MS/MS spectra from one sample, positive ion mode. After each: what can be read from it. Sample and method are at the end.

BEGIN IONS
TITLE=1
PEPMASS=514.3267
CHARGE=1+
59.0499 15 C3H7O+
89.0601 7
90.9771 4
117.0915 4
120.9667 7
145.9980 6 C2H6NNaO3P+
176.9923 52 C3H7NaO5P+
195.0027 6 C3H9NaO6P+
221.9519 6
391.3192 5 C23H44NaO3+ (C2H6NO3P lost)
453.2757 13 C23H43NaO5P+ (C2H7NO lost)
471.2845 100 C23H45NaO6P+ (C2H5N lost)
472.2877 14
END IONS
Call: Likely the lipid LPE O-20:2 (C25H50NO6P, [M+Na]+). It comes off at 41.5 min.

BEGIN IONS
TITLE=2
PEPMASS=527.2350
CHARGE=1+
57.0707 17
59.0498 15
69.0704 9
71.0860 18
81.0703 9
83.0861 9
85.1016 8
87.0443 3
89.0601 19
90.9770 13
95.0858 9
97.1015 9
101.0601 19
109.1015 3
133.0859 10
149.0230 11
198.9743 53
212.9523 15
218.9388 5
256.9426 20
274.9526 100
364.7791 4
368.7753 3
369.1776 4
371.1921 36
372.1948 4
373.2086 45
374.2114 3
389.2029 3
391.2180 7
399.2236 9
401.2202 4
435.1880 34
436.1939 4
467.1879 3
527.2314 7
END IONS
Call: By mass alone: 101.0601 C5H9O2+, 97.1015 C7H13+, 95.0858 C7H11+, 89.0601 C4H9O2+, 85.1016 C6H13+, 83.0861 C6H11+, 81.0703 C6H9+, 71.0860 C5H11+, 69.0704 C5H9+, 59.0498 C3H7O+, 57.0707 C4H9+. No confident formula. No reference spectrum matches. It comes off at 41.6 min.

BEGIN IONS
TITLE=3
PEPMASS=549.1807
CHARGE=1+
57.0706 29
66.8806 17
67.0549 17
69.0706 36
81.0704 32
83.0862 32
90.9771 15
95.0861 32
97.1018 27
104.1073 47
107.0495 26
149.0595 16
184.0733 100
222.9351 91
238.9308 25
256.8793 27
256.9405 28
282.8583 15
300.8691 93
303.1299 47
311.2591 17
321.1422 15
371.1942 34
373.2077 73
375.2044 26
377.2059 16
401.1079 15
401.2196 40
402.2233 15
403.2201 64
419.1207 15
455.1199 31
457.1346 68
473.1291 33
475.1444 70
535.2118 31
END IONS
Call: By mass alone: 107.0495 C7H7O+, 104.1073 C5H14NO+, 97.1018 C7H13+, 95.0861 C7H11+, 83.0862 C6H11+, 81.0704 C6H9+, 69.0706 C5H9+, 67.0549 C5H7+, 57.0706 C4H9+. No confident formula. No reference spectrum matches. It comes off at 41.4 min.

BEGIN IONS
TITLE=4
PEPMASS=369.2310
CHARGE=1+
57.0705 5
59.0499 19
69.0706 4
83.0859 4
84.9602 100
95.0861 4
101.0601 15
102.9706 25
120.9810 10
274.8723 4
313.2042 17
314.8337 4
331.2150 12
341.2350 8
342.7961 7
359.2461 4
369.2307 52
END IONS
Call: By mass alone: 101.0601 C5H9O2+, 59.0499 C3H7O+. No confident formula. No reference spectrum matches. It comes off at 41.5 min.

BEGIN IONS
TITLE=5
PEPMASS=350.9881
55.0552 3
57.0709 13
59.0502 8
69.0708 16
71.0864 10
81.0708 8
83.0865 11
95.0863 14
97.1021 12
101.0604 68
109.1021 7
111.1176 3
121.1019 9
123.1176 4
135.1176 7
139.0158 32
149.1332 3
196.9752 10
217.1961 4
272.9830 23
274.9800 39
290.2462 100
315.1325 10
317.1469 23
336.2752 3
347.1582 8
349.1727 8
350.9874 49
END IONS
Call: By mass alone: 135.1176 C10H15+, 121.1019 C9H13+, 109.1021 C8H13+, 101.0604 C5H9O2+, 97.1021 C7H13+, 95.0863 C7H11+, 71.0864 C5H11+. No confident formula. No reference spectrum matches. It comes off at 41.5 min.

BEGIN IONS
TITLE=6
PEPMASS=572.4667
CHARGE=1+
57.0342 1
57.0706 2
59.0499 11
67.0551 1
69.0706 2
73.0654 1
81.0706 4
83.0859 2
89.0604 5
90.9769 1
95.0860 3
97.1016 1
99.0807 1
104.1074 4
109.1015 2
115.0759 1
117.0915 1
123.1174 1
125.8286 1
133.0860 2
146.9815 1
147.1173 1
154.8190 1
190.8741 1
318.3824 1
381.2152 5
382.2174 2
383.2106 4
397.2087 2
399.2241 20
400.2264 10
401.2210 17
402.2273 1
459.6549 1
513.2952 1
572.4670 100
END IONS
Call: By mass alone: 147.1173 C11H15+, 133.0860 C6H13O3+, 123.1174 C9H15+, 117.0915 C6H13O2+, 109.1015 C8H13+, 104.1074 C5H14NO+, 97.1016 C7H13+, 95.0860 C7H11+, 89.0604 C4H9O2+, 83.0859 C6H11+, 81.0706 C6H9+, 69.0706 C5H9+, 67.0551 C5H7+, 59.0499 C3H7O+, 57.0706 C4H9+, 57.0342 C3H5O+. No confident formula. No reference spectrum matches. It comes off at 41.5 min.

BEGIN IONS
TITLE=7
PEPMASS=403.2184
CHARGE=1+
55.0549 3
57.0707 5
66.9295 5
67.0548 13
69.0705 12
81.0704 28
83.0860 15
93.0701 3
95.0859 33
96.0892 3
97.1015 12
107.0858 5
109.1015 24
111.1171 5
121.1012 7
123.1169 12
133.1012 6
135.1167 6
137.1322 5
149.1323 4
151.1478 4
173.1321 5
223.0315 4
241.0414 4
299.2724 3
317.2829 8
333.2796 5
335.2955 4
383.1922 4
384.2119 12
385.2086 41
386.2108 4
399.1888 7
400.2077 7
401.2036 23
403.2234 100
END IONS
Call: Precursor loses H2O to 385.2086. Formula candidates: C17H31N4O7+ (77% of fragment height). If right, neutral C17H30N4O7, [M+H]+. Under C17H31N4O7+: fragment formulas: 385.2086 C17H29N4O6+, 223.0315 C4H7N4O7+, 173.1321 C13H17+, 151.1478 C11H19+, 149.1323 C11H17+, 137.1322 C10H17+, 135.1167 C10H15+, 133.1012 C10H13+, 123.1169 C9H15+, 121.1012 C9H13+, 111.1171 C8H15+, 109.1015 C8H13+, 107.0858 C8H11+, 97.1015 C7H13+, 95.0859 C7H11+, 93.0701 C7H9+, 83.0860 C6H11+, 81.0704 C6H9+, 69.0705 C5H9+, 67.0548 C5H7+, 57.0707 C4H9+, 55.0549 C4H7+. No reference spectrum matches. It comes off at 41.6 min.

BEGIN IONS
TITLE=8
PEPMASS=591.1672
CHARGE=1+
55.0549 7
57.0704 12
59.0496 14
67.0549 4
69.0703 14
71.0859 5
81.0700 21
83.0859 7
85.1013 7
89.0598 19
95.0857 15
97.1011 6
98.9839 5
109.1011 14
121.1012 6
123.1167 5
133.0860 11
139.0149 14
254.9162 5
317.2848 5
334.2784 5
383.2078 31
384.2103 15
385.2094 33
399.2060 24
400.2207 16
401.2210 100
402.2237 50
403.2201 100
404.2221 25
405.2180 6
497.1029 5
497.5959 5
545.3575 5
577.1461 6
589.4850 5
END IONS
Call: By mass alone: 133.0860 C6H13O3+, 121.1012 C9H13+, 109.1011 C8H13+, 97.1011 C7H13+, 95.0857 C7H11+, 89.0598 C4H9O2+, 85.1013 C6H13+, 83.0859 C6H11+, 81.0700 C6H9+, 71.0859 C5H11+, 69.0703 C5H9+, 59.0496 C3H7O+, 57.0704 C4H9+, 55.0549 C4H7+. No confident formula. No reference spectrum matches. It comes off at 41.5 min.

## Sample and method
Source: Bathymodiolus azoricus
MS platform: Q Exactive
Preparation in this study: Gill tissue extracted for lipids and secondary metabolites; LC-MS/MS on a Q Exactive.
Material: gill tissue
Study: Bathymodiolus comp
Keywords: metabolomics
MassIVE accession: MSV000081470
